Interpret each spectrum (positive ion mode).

{"spectrumId": 1, "precursorMz": 270.2185, "mz": [98.0613,118.9456,126.0933,138.0988,140.1049,148.0885,149.0966,150.1058,152.0988,156.1688,167.1144,168.0636,168.1020,169.0790,183.1196,188.1007,189.1169,202.1072,207.1454,213.1118,225.1214,225.1582,226.1633,227.0235,227.1189,230.1387,268.2945,270.2219], "intensity": [0.16,0.05,0.07,0.05,0.09,0.21,0.09,0.10,0.06,0.06,0.05,0.06,0.43,0.05,0.06,0.06,0.05,0.06,0.08,0.09,0.05,1.00,0.11,0.06,0.10,0.09,0.05,0.11], "ion": ["C5H8NO+ (loss of C9H20N2O)","","","","","","","","","","","","C9H14NO2+ (loss of C5H14N2)","","","","","","","","","C12H21N2O2+ (loss of C2H7N)","","","","","",""]}
Assignment: Likely formula C14H27N3O2 ([M+H]+, ion C14H28N3O2+). Confidence 0.88. Elutes at 20.5 min.

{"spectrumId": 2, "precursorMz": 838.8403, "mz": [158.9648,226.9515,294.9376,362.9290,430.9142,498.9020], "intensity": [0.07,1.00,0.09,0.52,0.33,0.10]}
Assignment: Probably not a sample metabolite as such: salt cluster ion, C12H8O20F6Na11+. Confidence 0.89. Elutes at 14.3 min.

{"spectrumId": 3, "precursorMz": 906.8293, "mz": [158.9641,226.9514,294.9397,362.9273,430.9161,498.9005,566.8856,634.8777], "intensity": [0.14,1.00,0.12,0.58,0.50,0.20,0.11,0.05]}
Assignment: Probably not a sample metabolite as such: salt cluster ion, C13H13O26Na14+. Confidence 0.90. Elutes at 14.2 min.

{"spectrumId": 4, "precursorMz": 381.2888, "mz": [112.0741,128.9506,149.0571,165.0823,166.0870,168.1119,179.1194,180.0996,206.1173,207.1539,208.0993,225.1635,226.1578,234.1132,236.1319,263.1405,279.1675,290.2094,291.1131,291.1713,292.1747,320.1891,322.2122,336.2290,337.1804,337.2267,338.2333,381.2871], "intensity": [0.15,0.06,0.07,0.06,0.09,0.06,0.08,0.17,0.10,0.05,0.06,0.11,0.09,0.32,0.25,0.19,0.31,0.05,0.06,0.54,0.12,0.18,0.05,1.00,0.07,0.31,0.07,0.98], "ion": ["","","","","C9H12NO2+","C8H14N3O+","C10H15N2O+","","C12H16NO2+ (loss of C8H21N3O)","","","C17H21+ (loss of C3H16N4O3)","","","","","C15H23N2O3+ (loss of C5H14N2)","C18H28NO2+ (loss of C2H9N3O)","","","","","C17H28N3O3+ (loss of C3H9N)","C18H30N3O3+ (loss of C2H7N)","","C17H29N4O3+ (loss of C3H8)","","precursor"]}
Assignment: Likely formula C20H36N4O3 ([M+H]+, ion C20H37N4O3+). Confidence 0.81. Elutes at 20.4 min.

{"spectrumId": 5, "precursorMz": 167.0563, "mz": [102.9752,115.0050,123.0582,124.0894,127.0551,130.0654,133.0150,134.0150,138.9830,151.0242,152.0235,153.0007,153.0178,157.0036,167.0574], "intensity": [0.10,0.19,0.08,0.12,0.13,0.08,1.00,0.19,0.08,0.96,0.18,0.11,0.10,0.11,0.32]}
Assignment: Ranked ion formulas (unconfirmed): C6H7N4O2+ 0.13. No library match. Elutes at 18.3 min.

{"spectrumId": 6, "precursorMz": 670.0887, "mz": [97.0287,151.1001,151.8101,152.0581,153.0570,164.9257,213.0217,289.0303,307.0351,325.9096,345.9950,352.9408,390.8164,419.0317,431.1301,486.0627,522.9598,540.0121,540.7029,548.8774,559.8643,602.0081,622.0295,623.0203,623.0563,624.0400,643.3394,651.9094], "intensity": [0.08,0.05,0.05,1.00,0.18,0.06,0.05,0.07,0.11,0.05,0.06,0.05,0.06,0.05,0.06,0.06,0.06,0.05,0.07,0.05,0.06,0.09,0.67,0.08,0.20,0.06,0.07,0.05], "ion": ["C5H5O2+","","","","","","","","","","","","","","","","","","","","","","C17H18N7O15P2+ (loss of C2H8O)","","C18H21N6O15P2+ (loss of CH5NO)","C18H20N5O16P2+ (loss of CH6N2)","",""]}
Assignment: Likely formula C19H25N7O16P2 ([M+H]+, ion C19H26N7O16P2+). Confidence 0.74. Elutes at 16.6 min.
Ranked candidates for C19H25N7O16P2 [M+H]+: Nc1nc2c(ncn2C2OC(CO)C(OP(=O)(O)OCC3OC(n4ccc(=O)[nH]c4=O)C(O)C3OP(=O)(O)O)C2O)c(=O)[nH]1, p=0.29; Nc1nc2c(ncn2C2OC(COP(=O)(O)O)C(OP(=O)(O)OCC3OC(n4ccc(=O)[nH]c4=O)C(O)C3O)C2O)c(=O)[nH]1, p=0.08; Nc1nc2c(ncn2C2OC(COP(=O)(O)O)C(O)C2OP(=O)(O)OCC2OC(n3ccc(=O)[nH]c3=O)C(O)C2O)c(=O)[nH]1, p=0.08; Nc1nc2c(ncn2C2OC(COP(=O)(O)OC3C(CO)OC(n4ccc(=O)[nH]c4=O)C3O)C(OP(=O)(O)O)C2O)c(=O)[nH]1, p=0.07; Nc1nc2c(ncn2C2OC(COP(=O)(O)OP(=O)(O)OCC3OC(n4ccc(=O)[nH]c4=O)C(O)C3O)C(O)C2O)c(=O)[nH]1, p=0.06; not listed, p=0.42

{"spectrumId": 7, "precursorMz": 565.5710, "mz": [97.0639,113.1084,129.0602,136.0576,143.0825,163.0808,221.1319,243.2147,281.3010,282.2789,283.2549,283.2798,299.3061,300.3110,309.3279,310.3138,311.3147,315.9945,327.3083,327.3370,348.3133,375.3368,379.2215,396.2659,477.2247,507.2743,510.2744,562.3054], "intensity": [0.10,0.08,0.07,0.07,0.06,0.07,0.06,0.09,0.14,0.86,0.09,0.26,0.36,0.06,0.12,1.00,0.28,0.06,0.06,0.29,0.06,0.06,0.09,0.08,0.06,0.08,0.07,0.10], "ion": ["C6H9O+","C6H13N2+","","","C6H11N2O2+","","","","","C18H36NO+","","","C18H39N2O+","","C20H41N2+","C20H40NO+","","","","C20H43N2O+","","","","","","","",""]}
Assignment: [M+H]+ of C36H72N2O2; a weak lead is N-[2-(hexadecanoylamino)ethyl]octadecanamide, CCCCCCCCCCCCCCCCCC(=O)NCCNC(=O)CCCCCCCCCCCCCCC or something close to it. Confidence 0.52. Elutes at 19.9 min.
Ranked candidates for C36H72N2O2 [M+H]+: N-[2-(hexadecanoylamino)ethyl]octadecanamide, CCCCCCCCCCCCCCCCCC(=O)NCCNC(=O)CCCCCCCCCCCCCCC, p=0.40; not listed, p=0.60

{"spectrumId": 8, "precursorMz": 381.2872, "mz": [112.0763,126.0890,157.1322,178.0865,178.1137,180.0970,201.0827,206.1204,216.0447,225.1609,226.2370,233.0036,234.1113,235.1278,236.1288,261.0765,263.1368,265.1603,279.1712,280.1692,291.1700,292.1730,320.1873,322.2155,336.2314,337.2317,338.2262,381.2870], "intensity": [0.12,0.19,0.11,0.11,0.07,0.06,0.05,0.06,0.04,0.10,0.05,0.06,0.36,0.16,0.16,0.06,0.08,0.10,0.25,0.11,0.74,0.08,0.05,0.08,0.90,0.24,0.07,1.00], "ion": ["C6H10NO+","","C8H17N2O+","C10H12NO2+","","","","","","C12H21N2O2+ (loss of C8H16N2O)","","","","","C13H18NO3+ (loss of C7H19N3)","","","","C15H23N2O3+ (loss of C5H14N2)","","","","","C17H28N3O3+ (loss of C3H9N)","C18H30N3O3+ (loss of C2H7N)","","","precursor"]}
Assignment: Likely formula C20H36N4O3 ([M+H]+, ion C20H37N4O3+). Confidence 0.81. Elutes at 14.4 min.

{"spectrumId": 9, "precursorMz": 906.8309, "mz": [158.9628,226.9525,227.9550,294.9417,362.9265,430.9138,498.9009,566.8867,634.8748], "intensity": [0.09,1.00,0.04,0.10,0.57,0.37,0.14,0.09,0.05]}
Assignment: Probably not a sample metabolite as such: salt cluster ion, C13H13O26Na14+. Confidence 0.90. Elutes at 20.3 min.

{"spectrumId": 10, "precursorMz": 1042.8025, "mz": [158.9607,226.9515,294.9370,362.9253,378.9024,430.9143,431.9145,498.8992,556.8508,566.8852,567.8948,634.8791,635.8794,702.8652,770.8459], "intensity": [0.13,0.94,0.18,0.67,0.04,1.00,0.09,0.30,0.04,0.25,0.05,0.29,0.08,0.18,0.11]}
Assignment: Probably not a sample metabolite as such: salt cluster ion, C15H13O28F3Na15+. Confidence 0.95. Elutes at 20.3 min.

{"spectrumId": 11, "precursorMz": 270.2184, "mz": [98.0587,109.0720,112.0774,124.0729,126.0887,132.9860,139.0762,140.1066,147.0771,150.0861,156.1796,167.1164,168.1035,169.0956,189.1086,190.1178,190.1387,198.1380,203.0592,207.1479,211.1265,224.0896,225.1213,225.1600,226.1436,226.1633,226.2677,230.1361], "intensity": [0.09,0.05,0.06,0.10,0.14,0.05,0.05,0.25,0.05,0.07,0.04,0.18,0.73,0.07,0.11,0.07,0.06,0.05,0.05,0.17,0.05,0.05,0.05,1.00,0.20,0.21,0.07,0.07], "ion": ["C5H8NO+ (loss of C9H20N2O)","","C6H10NO+ (loss of C8H18N2O)","","","","C8H11O2+ (loss of C6H17N3)","C8H14NO+ (loss of C6H14N2O)","","","","C9H15N2O+ (loss of C5H13NO)","C9H14NO2+ (loss of C5H14N2)","C8H13N2O2+ (loss of C6H15N)","","","","","","C12H19N2O+ (loss of C2H9NO)","","","","C12H21N2O2+ (loss of C2H7N)","","","",""]}
Assignment: Likely formula C14H27N3O2 ([M+H]+, ion C14H28N3O2+). Confidence 0.84. Elutes at 14.3 min.

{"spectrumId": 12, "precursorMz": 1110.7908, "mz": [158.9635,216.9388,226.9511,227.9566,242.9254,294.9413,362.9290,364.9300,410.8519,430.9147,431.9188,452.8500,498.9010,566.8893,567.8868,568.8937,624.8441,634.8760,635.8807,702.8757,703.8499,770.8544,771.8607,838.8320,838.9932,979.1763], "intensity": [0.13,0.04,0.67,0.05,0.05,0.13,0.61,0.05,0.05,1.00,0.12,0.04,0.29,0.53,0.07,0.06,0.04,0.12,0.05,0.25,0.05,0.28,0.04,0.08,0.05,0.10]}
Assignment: Probably not a sample metabolite as such: salt cluster ion, C16H12O28F6Na15+. A better scan would help confirm this. Confidence 0.92. Elutes at 20.3 min.

{"spectrumId": 13, "precursorMz": 670.0947, "mz": [110.0348,136.0616,150.0771,152.0566,153.0533,176.9964,181.0663,213.0249,307.0310,325.0289,361.8989,444.0126,444.0478,446.5334,480.1675,539.9999,622.0281,623.0359], "intensity": [0.04,0.08,0.06,1.00,0.09,0.08,0.05,0.07,0.18,0.06,0.04,0.05,0.06,0.04,0.05,0.05,0.28,0.10], "ion": ["","","","","","","","","","","","","","","","","C17H18N7O15P2+ (loss of C2H8O)",""]}
Assignment: Best ion formula, uncertain: C19H26N7O16P2+. Confidence 0.58. Elutes at 18.4 min.
Ranked candidates for C19H25N7O16P2 [M+H]+: Nc1nc2c(ncn2C2OC(CO)C(OP(=O)(O)OCC3OC(n4ccc(=O)[nH]c4=O)C(O)C3OP(=O)(O)O)C2O)c(=O)[nH]1, p=0.30; Nc1nc2c(ncn2C2OC(COP(=O)(O)O)C(O)C2OP(=O)(O)OCC2OC(n3ccc(=O)[nH]c3=O)C(O)C2O)c(=O)[nH]1, p=0.07; Nc1nc2c(ncn2C2OC(COP(=O)(O)OP(=O)(O)OCC3OC(n4ccc(=O)[nH]c4=O)C(O)C3O)C(O)C2O)c(=O)[nH]1, p=0.07; Nc1nc2c(ncn2C2OC(COP(=O)(O)O)C(OP(=O)(O)OCC3OC(n4ccc(=O)[nH]c4=O)C(O)C3O)C2O)c(=O)[nH]1, p=0.06; Nc1nc2c(ncn2C2OC(COP(=O)(OCC3OC(n4ccc(=O)[nH]c4=O)C(O)C3O)OP(=O)(O)O)C(O)C2O)c(=O)[nH]1, p=0.04; not listed, p=0.46

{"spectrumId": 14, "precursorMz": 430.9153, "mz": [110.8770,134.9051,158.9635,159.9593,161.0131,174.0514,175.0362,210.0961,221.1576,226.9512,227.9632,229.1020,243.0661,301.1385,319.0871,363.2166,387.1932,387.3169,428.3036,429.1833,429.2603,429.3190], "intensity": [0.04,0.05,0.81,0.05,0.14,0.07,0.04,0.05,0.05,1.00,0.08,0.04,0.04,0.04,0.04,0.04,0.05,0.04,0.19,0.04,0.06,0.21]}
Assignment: Reads as inorganic or metal-containing ion. Confidence 0.80. Elutes at 20.2 min.

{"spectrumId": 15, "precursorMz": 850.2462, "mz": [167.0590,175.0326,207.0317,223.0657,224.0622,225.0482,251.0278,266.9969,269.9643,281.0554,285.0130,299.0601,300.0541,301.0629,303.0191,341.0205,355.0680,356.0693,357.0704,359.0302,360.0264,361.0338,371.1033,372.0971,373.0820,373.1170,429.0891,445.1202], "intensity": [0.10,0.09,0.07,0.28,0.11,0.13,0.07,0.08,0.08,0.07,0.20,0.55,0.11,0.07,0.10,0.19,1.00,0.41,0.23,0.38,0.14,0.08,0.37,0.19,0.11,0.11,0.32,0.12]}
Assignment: Reads as siloxane background ion. Confidence 0.95. Elutes at 14.0 min.

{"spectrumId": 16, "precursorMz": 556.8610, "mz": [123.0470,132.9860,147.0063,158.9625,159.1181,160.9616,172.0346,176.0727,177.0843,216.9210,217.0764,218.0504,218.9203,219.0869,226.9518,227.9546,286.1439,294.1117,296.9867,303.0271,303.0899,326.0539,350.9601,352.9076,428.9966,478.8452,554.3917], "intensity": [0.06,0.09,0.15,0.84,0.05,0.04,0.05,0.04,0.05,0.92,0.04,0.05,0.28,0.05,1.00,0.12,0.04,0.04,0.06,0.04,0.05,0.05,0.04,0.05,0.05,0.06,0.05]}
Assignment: Reads as inorganic or metal-containing ion. Confidence 0.80. Elutes at 14.1 min.

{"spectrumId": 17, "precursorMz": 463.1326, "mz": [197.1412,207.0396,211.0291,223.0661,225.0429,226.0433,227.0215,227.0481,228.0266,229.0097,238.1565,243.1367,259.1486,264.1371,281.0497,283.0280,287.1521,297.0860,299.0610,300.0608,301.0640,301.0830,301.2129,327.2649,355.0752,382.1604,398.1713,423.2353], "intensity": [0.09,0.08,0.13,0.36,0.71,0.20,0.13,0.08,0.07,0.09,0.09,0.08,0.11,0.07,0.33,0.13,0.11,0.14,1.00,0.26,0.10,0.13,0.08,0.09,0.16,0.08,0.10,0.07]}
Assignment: Neutral losses: C6H10O5 to 301.0830. Formula: undetermined. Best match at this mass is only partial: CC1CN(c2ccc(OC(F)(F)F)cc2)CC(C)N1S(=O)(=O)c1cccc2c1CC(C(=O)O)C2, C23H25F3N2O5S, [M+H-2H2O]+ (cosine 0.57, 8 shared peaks). Elutes at 19.7 min.

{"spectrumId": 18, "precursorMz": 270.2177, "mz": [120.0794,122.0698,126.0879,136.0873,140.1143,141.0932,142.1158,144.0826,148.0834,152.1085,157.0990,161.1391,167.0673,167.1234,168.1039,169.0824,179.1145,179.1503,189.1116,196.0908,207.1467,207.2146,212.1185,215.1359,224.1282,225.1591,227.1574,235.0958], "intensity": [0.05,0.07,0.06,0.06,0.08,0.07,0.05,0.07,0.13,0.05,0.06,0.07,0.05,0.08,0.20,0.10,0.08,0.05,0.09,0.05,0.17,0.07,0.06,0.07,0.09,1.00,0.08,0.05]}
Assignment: Neutral losses: C2H7N to 225.1591. Formula: undetermined. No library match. Elutes at 19.8 min.

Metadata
Instrument: maXis
Study design: Bacterial isolates cultured from the skin of Panamanian rocket frogs were extracted and profiled by LC-MS/MS to map metabolites onto a 3D frog model. Isolates come from dorsal and ventral body regions of four frogs. Controls include an R2A medium blank and pure compounds.
Sample metadata: material: tetrodotoxin; run type: standard
Title: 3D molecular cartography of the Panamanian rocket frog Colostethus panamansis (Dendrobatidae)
